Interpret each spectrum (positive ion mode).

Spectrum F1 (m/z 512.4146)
- TALL [> 25 %]: 57.0701 [C4H9+] / 115.0517 / 143.0852 [C11H11+]
- MEDIUM [5–25 %]: 83.0832 / 89.0608 / 309.0585 / 342.8626 / 235.1103
- SHORT [≤ 5 %]: 85.1095 / 330.9554
ID: C26H58NO8+; most likely C26H54O8 as [M+NH4]+. No structure assigned. A better scan would help confirm this. Confidence 0.75. RT 4.8 min.
Chance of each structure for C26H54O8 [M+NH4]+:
  Dodecylheptaglycol, CCCCCCCCCCCCOCCOCCOCCOCCOCCOCCOCCO: 41%
  CCCCCCOCCOCCOCCOCCOCCOCCOCCOCCCCCC: 4%
  something else: 55%

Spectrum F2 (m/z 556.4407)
- TALL [> 25 %]: 89.0596 [C4H9O2+] / 85.1001 / 73.0639 [C4H9O+] / 133.0845
- MEDIUM [5–25 %]: 57.0698 [C4H9+] / 72.0882 / 184.0703 / 58.0733 / 440.2119 / 128.1517
- SHORT [≤ 5 %]: 275.1250 / 134.0879 / 275.8986 / 311.2924 / 519.2175 / 233.7370 / 372.8987 / 448.2455 / 133.1079
ID: C28H62NO9+; most likely C28H58O9 as [M+NH4]+. No structure assigned. A better scan would help confirm this. Confidence 0.93. RT 4.8 min.
Chance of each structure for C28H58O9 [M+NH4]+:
  Octaethylene glycol monododecyl ether, CCCCCCCCCCCCOCCOCCOCCOCCOCCOCCOCCOCCO: 45%
  CCCCCCOCCOCCOCCOCCOCCOCCOCCOCCOCCCCCC: 3%
  something else: 52%

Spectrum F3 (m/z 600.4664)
- TALL [> 25 %]: 133.0854 [C6H13O3+] / 89.0595 [C4H9O2+]
- MEDIUM [5–25 %]: 301.2727 [C18H37O3+] / 97.0989 / 74.0686 / 583.4427 [C30H63O10+ loss of NH3] / 71.0872 / 85.1003 [C6H13+] / 72.0869 / 416.2599 / 135.0999 / 177.1131 / 209.1888 [C14H25O+] / 169.1918 / 155.0678 / 118.0937 / 184.0708 / 445.2313 / 600.4698 [precursor] / 541.1412 / 371.2306 / 134.0916
ID: Tentatively Polidocanol, CCCCCCCCCCCCOCCOCCOCCOCCOCCOCCOCCOCCOCCO or a related isomer (C30H62O10, [M+NH4]+). Likely class: Organooxygen compounds. Confidence 0.62. RT 4.9 min.
Chance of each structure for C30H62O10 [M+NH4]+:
  Polidocanol, CCCCCCCCCCCCOCCOCCOCCOCCOCCOCCOCCOCCOCCO: 62%
  CCCCCCCOCCOCCOCCOCCOCCOCCOCCOCCOCCOCCCCC: 3%
  CCCCCCOCCOCCOCCOCCOCCOCCOCCOCCOCCOCCCCCC: 3%
  something else: 32%

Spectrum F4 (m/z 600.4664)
- TALL [> 25 %]: 89.0587 [C4H9O2+] / 71.0852 [C5H11+] / 73.0281 [C3H5O2+] / 58.0733 / 72.0896 / 57.0684 / 398.3681
- MEDIUM [5–25 %]: 85.1018 [C6H13+]
ID: Likely Polidocanol, CCCCCCCCCCCCOCCOCCOCCOCCOCCOCCOCCOCCOCCO or a close isomer (C30H62O10, [M+NH4]+). Likely class: Organooxygen compounds. Confidence 0.89. RT 4.9 min.
Chance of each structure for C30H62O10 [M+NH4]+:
  Polidocanol, CCCCCCCCCCCCOCCOCCOCCOCCOCCOCCOCCOCCOCCO: 38%
  CCCCCCCCCCOCCOCCOCCOCCOCCOCCOCCOCCOCCOCC: 4%
  something else: 58%

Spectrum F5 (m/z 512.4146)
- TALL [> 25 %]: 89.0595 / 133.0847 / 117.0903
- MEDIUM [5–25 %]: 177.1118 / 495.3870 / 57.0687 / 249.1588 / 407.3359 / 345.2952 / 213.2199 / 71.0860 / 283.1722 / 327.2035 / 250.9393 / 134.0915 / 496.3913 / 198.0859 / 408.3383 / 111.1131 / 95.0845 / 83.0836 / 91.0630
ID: C26H58NO8+; most likely C26H54O8 as [M+NH4]+. No structure assigned. RT 4.9 min.

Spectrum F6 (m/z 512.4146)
- TALL [> 25 %]: 89.0590 [C4H9O2+] / 57.0695 [C4H9+] / 85.1005 [C6H13+]
- MEDIUM [5–25 %]: 97.1001 [C7H13+] / 58.0631 / 71.0465
- SHORT [≤ 5 %]: 177.1143 / 73.0275 [C3H5O2+] / 224.1054 / 195.1154 / 99.1145 / 71.0836
ID: Ion formula probably C26H58NO8+. Confidence 0.64. RT 4.9 min.
Chance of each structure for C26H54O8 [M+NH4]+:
  Dodecylheptaglycol, CCCCCCCCCCCCOCCOCCOCCOCCOCCOCCOCCO: 29%
  CC(C)(C)CCOCCOCCOCCOCCOCCOCCOCCOCCC(C)(C)C: 3%
  something else: 68%

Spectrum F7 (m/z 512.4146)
- TALL [> 25 %]: 57.0696 [C4H9+] / 89.0593 [C4H9O2+] / 71.0859 [C5H11+]
- MEDIUM [5–25 %]: 55.0545 [C4H7+] / 73.0280 [C3H5O2+] / 85.1028 / 124.9989 / 224.1041 / 58.0746
- SHORT [≤ 5 %]: 83.0841 / 334.1040 / 141.1600
ID: Tentatively Dodecylheptaglycol, CCCCCCCCCCCCOCCOCCOCCOCCOCCOCCOCCO or a related isomer (C26H54O8, [M+NH4]+). Likely class: Organooxygen compounds. Confidence 0.53. RT 4.9 min.
Chance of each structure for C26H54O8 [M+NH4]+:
  Dodecylheptaglycol, CCCCCCCCCCCCOCCOCCOCCOCCOCCOCCOCCO: 53%
  something else: 47%

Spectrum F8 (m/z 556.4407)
- TALL [> 25 %]: 57.0695 [C4H9+] / 89.0598 [C4H9O2+]
- MEDIUM [5–25 %]: 85.0991 / 71.0844 / 73.0637 / 75.0310 / 240.2269 / 105.0679
- SHORT [≤ 5 %]: 69.0684 / 55.0546 / 100.1187 / 488.5024 / 335.8145
ID: Tentatively Octaethylene glycol monododecyl ether, CCCCCCCCCCCCOCCOCCOCCOCCOCCOCCOCCOCCO or a related isomer (C28H58O9, [M+NH4]+). Likely class: Organooxygen compounds. A better scan would help confirm this. Confidence 0.60. RT 4.9 min.
Chance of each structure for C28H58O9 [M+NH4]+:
  Octaethylene glycol monododecyl ether, CCCCCCCCCCCCOCCOCCOCCOCCOCCOCCOCCOCCO: 60%
  CC(C)CC(C)CC(CC(C)C)OCCOCCOCCOCCOCCOCCOCCOCCO: 3%
  something else: 37%

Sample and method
Species: Tunicata
MS platform: 6545 Q-TOF LC/MS
Preparation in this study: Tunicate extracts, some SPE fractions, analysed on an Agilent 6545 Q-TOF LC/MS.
Material: tunicate
Method: Agilent 6545 Q-TOF LC/MS
Dataset: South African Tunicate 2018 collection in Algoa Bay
